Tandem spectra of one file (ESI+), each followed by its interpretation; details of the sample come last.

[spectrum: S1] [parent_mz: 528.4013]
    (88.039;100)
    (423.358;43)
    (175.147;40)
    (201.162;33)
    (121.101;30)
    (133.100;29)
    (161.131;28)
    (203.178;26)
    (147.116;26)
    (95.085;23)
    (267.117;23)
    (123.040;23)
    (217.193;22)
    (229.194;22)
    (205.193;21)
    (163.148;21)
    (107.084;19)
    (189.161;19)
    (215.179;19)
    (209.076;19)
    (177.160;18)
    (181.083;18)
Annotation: Small ions: 88.039 C3H6NO2+. Formula: undetermined. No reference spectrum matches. RT = 440 s

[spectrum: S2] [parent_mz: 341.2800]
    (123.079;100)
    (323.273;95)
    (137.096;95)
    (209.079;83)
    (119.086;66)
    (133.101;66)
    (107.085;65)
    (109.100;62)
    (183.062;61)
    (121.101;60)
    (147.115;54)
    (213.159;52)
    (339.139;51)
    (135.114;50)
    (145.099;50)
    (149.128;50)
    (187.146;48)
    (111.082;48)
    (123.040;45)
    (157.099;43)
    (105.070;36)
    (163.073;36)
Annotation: The ion is C24H37O+. A better scan would help confirm this. (p = 0.97). RT = 444 s.
Annotated peaks: 105.070 C8H9+; 107.085 C8H11+; 109.100 C8H13+; 111.082 C7H11O+; 119.086 C9H11+; 121.101 C9H13+; 133.101 C10H13+; 137.096 C9H13O+; 145.099 C11H13+; 147.115 C11H15+; 157.099 C12H13+; 187.146 C14H19+; 323.273 C24H35+ (H2O lost)

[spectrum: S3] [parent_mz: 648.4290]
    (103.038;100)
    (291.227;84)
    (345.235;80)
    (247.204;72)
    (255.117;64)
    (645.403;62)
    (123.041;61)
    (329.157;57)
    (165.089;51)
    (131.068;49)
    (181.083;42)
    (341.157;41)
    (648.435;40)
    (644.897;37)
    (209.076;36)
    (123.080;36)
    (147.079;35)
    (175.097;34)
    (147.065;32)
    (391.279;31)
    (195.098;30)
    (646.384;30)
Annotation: The ion is C33H62NO11+. A better scan would help confirm this. (p = 0.97). RT = 455 s.
Annotated peaks: 103.038 C4H7O3+; 131.068 C6H11O3+; 147.065 C6H11O4+; 147.079 C10H11O+; 165.089 C10H13O2+; 175.097 C8H15O4+; 247.204 C17H27O+; 255.117 C20H15+; 341.157 C17H25O7+; 648.435 C33H62NO11+ (precursor)

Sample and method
Source: Homo sapiens
MS platform: maXis
Sample: extract: 90% ethanol, resuspended in 50% methanol; material: feces (swab extract); method: C18 RP-UHPLC, positive ESI, Bruker maXis Impact HD
Study: feeding study
MassIVE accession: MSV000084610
